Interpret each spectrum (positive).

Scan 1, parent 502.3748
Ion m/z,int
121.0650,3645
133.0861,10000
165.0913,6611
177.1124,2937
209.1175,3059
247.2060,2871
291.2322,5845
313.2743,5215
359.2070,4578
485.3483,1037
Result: Tentatively CCCCCCCCCc1ccc(OCCOCCOCCOCCOCCOCCO)cc1 or a related isomer (C27H48O7, [M+NH4]+). Retention 7.7 min.
Fragment ions: m/z 121.0650 C8H9O+ | m/z 165.0913 C10H13O2+ | m/z 209.1175 C12H17O3+ | m/z 247.2060 C17H27O+ | m/z 313.2743 C19H37O3+ (C8H15NO4 lost) | m/z 359.2070 C18H31O7+ (C9H21N lost) | m/z 485.3483 C27H49O7+ (NH3 lost)
Possible structures for C27H48O7 [M+NH4]+ (probability): CCCCCCCCCc1ccc(OCCOCCOCCOCCOCCOCCO)cc1, p=0.37 | CCCCCCC(C)(C)c1ccc(OCCOCCOCCOCCOCCOCCO)cc1, p=0.29 | CCC(C)CCC(CC)c1ccc(OCCOCCOCCOCCOCCOCCO)cc1, p=0.04 | none of these, p=0.30

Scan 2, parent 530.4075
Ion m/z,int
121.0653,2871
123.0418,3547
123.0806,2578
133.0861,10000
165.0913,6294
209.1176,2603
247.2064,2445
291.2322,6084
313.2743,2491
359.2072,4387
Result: Candidate ion formulas, none certain: C29H56NO7+ 0.11. Low-mass fragments fit 133.0861 C6H13O3+, 123.0806 C8H11O+, 121.0653 C8H9O+. Retention 7.7 min.

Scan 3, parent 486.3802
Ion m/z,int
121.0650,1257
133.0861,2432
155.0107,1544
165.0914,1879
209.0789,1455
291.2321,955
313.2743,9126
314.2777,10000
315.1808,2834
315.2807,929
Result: Ion C27H52NO6+, likely [M+NH4]+ of C27H48O6; structure open. This scan alone may not settle the call. Retention 7.7 min.
Fragment ions: m/z 121.0650 C8H9O+ | m/z 165.0914 C10H13O2+ | m/z 313.2743 C19H37O3+ (C8H15NO3 lost) | m/z 315.1808 C16H27O6+ (C11H25N lost)

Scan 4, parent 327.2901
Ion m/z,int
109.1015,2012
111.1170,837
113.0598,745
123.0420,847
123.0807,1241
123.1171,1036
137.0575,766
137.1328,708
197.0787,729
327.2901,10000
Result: Ion formula probably C20H39O3+. Retention 7.8 min.
Fragment ions: m/z 109.1015 C8H13+ | m/z 111.1170 C8H15+ | m/z 113.0598 C6H9O2+ | m/z 123.0807 C8H11O+ | m/z 123.1171 C9H15+ | m/z 137.1328 C10H17+ (C10H22O3 lost) | m/z 327.2901 C20H39O3+ precursor

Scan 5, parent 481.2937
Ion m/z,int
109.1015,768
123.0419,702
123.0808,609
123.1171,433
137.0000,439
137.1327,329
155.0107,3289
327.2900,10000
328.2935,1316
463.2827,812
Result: Ion formula probably C23H46O8P+. Retention 7.9 min.
Fragment ions: m/z 109.1015 C8H13+ | m/z 123.0808 C8H11O+ | m/z 123.1171 C9H15+ | m/z 137.0000 C3H6O4P+ | m/z 155.0107 C3H8O5P+ | m/z 327.2900 C20H39O3+ (C3H7O5P lost) | m/z 463.2827 C23H44O7P+ (H2O lost)

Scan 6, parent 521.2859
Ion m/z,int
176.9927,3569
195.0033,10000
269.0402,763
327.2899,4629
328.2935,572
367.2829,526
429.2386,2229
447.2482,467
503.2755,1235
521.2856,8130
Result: Candidate ion formulas, none certain: C28H42FN2O4S+ 0.10. Mass differences fit H2O to 503.2755. Retention 7.9 min.

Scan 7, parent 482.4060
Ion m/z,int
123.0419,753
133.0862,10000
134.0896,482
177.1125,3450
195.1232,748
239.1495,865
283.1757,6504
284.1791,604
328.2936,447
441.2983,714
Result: Ion C25H56NO7+, likely [M+NH4]+ of C25H52O7; structure open. Likely class: Organooxygen compounds. Retention 8.0 min.
Fragment ions: m/z 195.1232 C8H19O5+ | m/z 239.1495 C10H23O6+ | m/z 283.1757 C12H27O7+ (C13H29N lost)
Possible structures for C25H52O7 [M+NH4]+ (probability): CCCCCCCCCCCCCOCCOCCOCCOCCOCCOCCO, p=0.24 | CCCCCCCCCCCC(C)OCCOCCOCCOCCOCCOCCO (in silico), p=0.08 | none of these, p=0.68

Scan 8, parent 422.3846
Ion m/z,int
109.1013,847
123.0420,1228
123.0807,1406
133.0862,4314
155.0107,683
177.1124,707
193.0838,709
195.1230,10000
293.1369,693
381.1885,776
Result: Ion C23H52NO5+, likely [M+NH4]+ of C23H48O5; structure open. Retention 8.1 min.
Fragment ions: m/z 109.1013 C8H13+ | m/z 123.0807 C8H11O+ | m/z 195.1230 C8H19O5+
Possible structures for C23H48O5 [M+NH4]+ (probability): 2-[2-[2-(2-pentadecoxyethoxy)ethoxy]ethoxy]ethanol, CCCCCCCCCCCCCCCOCCOCCOCCOCCO, p=0.48 | none of these, p=0.52

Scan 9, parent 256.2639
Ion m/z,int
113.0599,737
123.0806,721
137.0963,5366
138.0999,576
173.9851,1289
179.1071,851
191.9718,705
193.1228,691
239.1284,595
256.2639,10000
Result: Ion formula probably C16H34NO+. The call may need more than this one scan. Retention 8.1 min.

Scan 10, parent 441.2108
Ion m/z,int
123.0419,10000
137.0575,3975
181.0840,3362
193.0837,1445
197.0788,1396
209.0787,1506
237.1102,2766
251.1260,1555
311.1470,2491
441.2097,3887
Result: Ion C20H34NaO9+, likely [M+Na]+ of C20H34O9; structure open. Retention 8.3 min.
Fragment ions: m/z 123.0419 C5H8NaO2+ | m/z 137.0575 C6H10NaO2+ | m/z 181.0840 C8H14NaO3+ | m/z 193.0837 C9H14NaO3+ | m/z 197.0788 C8H14NaO4+ | m/z 209.0787 C9H14NaO4+ | m/z 237.1102 C11H18NaO4+ | m/z 251.1260 C12H20NaO4+ (C8H14O5 lost) | m/z 311.1470 C14H24NaO6+ (C6H10O3 lost) | m/z 441.2097 C20H34NaO9+ precursor

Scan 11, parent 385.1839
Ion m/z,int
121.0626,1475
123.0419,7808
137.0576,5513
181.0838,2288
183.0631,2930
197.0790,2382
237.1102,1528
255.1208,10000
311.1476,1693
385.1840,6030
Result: Ion formula probably C17H30NaO8+. Retention 8.3 min.
Fragment ions: m/z 121.0626 C6H10NaO+ | m/z 123.0419 C5H8NaO2+ | m/z 137.0576 C6H10NaO2+ | m/z 181.0838 C8H14NaO3+ | m/z 183.0631 C7H12NaO4+ | m/z 197.0790 C8H14NaO4+ (C9H16O4 lost) | m/z 237.1102 C11H18NaO4+ (C6H12O4 lost) | m/z 255.1208 C11H20NaO5+ (C6H10O3 lost) | m/z 311.1476 C14H24NaO6+ (C3H6O2 lost) | m/z 385.1840 C17H30NaO8+ precursor

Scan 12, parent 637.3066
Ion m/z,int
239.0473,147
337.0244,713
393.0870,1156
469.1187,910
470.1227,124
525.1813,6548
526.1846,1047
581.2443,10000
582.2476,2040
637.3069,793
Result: Ion formula probably C33H51O8P2+. Retention 8.3 min.
Fragment ions: m/z 337.0244 C11H15O8P2+ | m/z 393.0870 C15H23O8P2+ | m/z 469.1187 C21H27O8P2+ (C12H24 lost) | m/z 525.1813 C25H35O8P2+ (C8H16 lost) | m/z 581.2443 C29H43O8P2+ (C4H8 lost) | m/z 637.3069 C33H51O8P2+ precursor
Possible structures for C33H50O8P2 [M+H]+ (probability): CC(C)(C)c1ccc(OP2(=O)OCC3(CO2)COP(=O)(Oc2ccc(C(C)(C)C)cc2C(C)(C)C)OC3)c(C(C)(C)C)c1, p=0.47 | none of these, p=0.53

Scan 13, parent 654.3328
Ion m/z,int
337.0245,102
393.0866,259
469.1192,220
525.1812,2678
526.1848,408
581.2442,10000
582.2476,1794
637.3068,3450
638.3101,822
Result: Ion formula probably C33H54NO8P2+. The call may need more than this one scan. Retention 8.3 min.
Fragment ions: m/z 525.1812 C25H35O8P2+ (C8H19N lost) | m/z 581.2442 C29H43O8P2+ (C4H11N lost) | m/z 637.3068 C33H51O8P2+ (NH3 lost)
Possible structures for C33H50O8P2 [M+NH4]+ (probability): CC(C)(C)c1ccc(OP2(=O)OCC3(CO2)COP(=O)(Oc2ccc(C(C)(C)C)cc2C(C)(C)C)OC3)c(C(C)(C)C)c1, p=0.34 | none of these, p=0.66

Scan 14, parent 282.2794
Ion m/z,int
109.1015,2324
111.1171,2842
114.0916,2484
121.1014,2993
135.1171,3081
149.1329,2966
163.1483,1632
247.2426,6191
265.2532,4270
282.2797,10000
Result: Tentatively the lipid FA 18:1 amide (C18H35NO, [M+H]+). Retention 8.3 min.
Fragment ions: m/z 109.1015 C8H13+ (C10H23NO lost) | m/z 111.1171 C8H15+ (C10H21NO lost) | m/z 114.0916 C6H12NO+ (C12H24 lost) | m/z 121.1014 C9H13+ (C9H23NO lost) | m/z 135.1171 C10H15+ (C8H21NO lost) | m/z 149.1329 C11H17+ (C7H19NO lost) | m/z 247.2426 C18H31+ (H2O + NH3 lost) | m/z 265.2532 C18H33O+ (NH3 lost) | m/z 282.2797 C18H36NO+ precursor

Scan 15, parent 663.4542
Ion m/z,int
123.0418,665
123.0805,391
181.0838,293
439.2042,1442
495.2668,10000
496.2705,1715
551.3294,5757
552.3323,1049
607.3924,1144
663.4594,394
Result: Likely Tris(2,4-di-tert-butylphenyl)phosphate, CC(C)(C)c1ccc(OP(=O)(Oc2ccc(C(C)(C)C)cc2C(C)(C)C)Oc2ccc(C(C)(C)C)cc2C(C)(C)C)c(C(C)(C)C)c1 (C42H63O4P, [M+H]+). Retention 8.3 min.
Fragment ions: m/z 439.2042 C26H32O4P+ | m/z 495.2668 C30H40O4P+ (C12H24 lost) | m/z 551.3294 C34H48O4P+ (C8H16 lost) | m/z 607.3924 C38H56O4P+ (C4H8 lost) | m/z 663.4594 C42H64O4P+ precursor
Possible structures for C42H63O4P [M+H]+ (probability): Tris(2,4-di-tert-butylphenyl)phosphate, CC(C)(C)c1ccc(OP(=O)(Oc2ccc(C(C)(C)C)cc2C(C)(C)C)Oc2ccc(C(C)(C)C)cc2C(C)(C)C)c(C(C)(C)C)c1, p=0.81 | none of these, p=0.19

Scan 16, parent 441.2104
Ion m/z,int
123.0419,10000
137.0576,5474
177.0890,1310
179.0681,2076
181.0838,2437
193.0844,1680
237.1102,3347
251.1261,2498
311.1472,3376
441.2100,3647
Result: Ion C20H34NaO9+, likely [M+Na]+ of C20H34O9; structure open. Retention 10.7 min.
Fragment ions: m/z 123.0419 C5H8NaO2+ | m/z 137.0576 C6H10NaO2+ | m/z 177.0890 C9H14NaO2+ | m/z 179.0681 C8H12NaO3+ | m/z 181.0838 C8H14NaO3+ | m/z 193.0844 C9H14NaO3+ | m/z 237.1102 C11H18NaO4+ | m/z 251.1261 C12H20NaO4+ (C8H14O5 lost) | m/z 311.1472 C14H24NaO6+ (C6H10O3 lost) | m/z 441.2100 C20H34NaO9+ precursor

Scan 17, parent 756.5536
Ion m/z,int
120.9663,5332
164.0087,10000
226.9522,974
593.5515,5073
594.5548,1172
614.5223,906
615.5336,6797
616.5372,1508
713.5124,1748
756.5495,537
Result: Ion C40H80NNaO8P+, likely [M+Na]+ of C40H80NO8P; structure open. Likely class: Glycerophospholipids. Retention 10.7 min.
Fragment ions: m/z 164.0087 C2H8NNaO4P+ | m/z 615.5336 C38H72NaO4+ (C2H8NO4P lost) | m/z 713.5124 C38H75NaO8P+ (C2H5N lost) | m/z 756.5495 C40H80NNaO8P+ precursor

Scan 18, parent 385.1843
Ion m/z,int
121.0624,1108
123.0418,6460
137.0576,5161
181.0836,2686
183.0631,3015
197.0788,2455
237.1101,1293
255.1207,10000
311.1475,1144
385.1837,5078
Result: Ion formula probably C17H30NaO8+. Retention 10.8 min.
Fragment ions: m/z 121.0624 C6H10NaO+ | m/z 123.0418 C5H8NaO2+ | m/z 137.0576 C6H10NaO2+ | m/z 181.0836 C8H14NaO3+ | m/z 183.0631 C7H12NaO4+ | m/z 197.0788 C8H14NaO4+ (C9H16O4 lost) | m/z 237.1101 C11H18NaO4+ (C6H12O4 lost) | m/z 255.1207 C11H20NaO5+ (C6H10O3 lost) | m/z 311.1475 C14H24NaO6+ (C3H6O2 lost) | m/z 385.1837 C17H30NaO8+ precursor

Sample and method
Organism: Streptomyces sp.
Mass spectrometer: Q Exactive
Method: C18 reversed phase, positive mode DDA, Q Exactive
Medium: ISP-2 agar
Material: culture extract
Time: 14 days
Extract: methanol
Dataset: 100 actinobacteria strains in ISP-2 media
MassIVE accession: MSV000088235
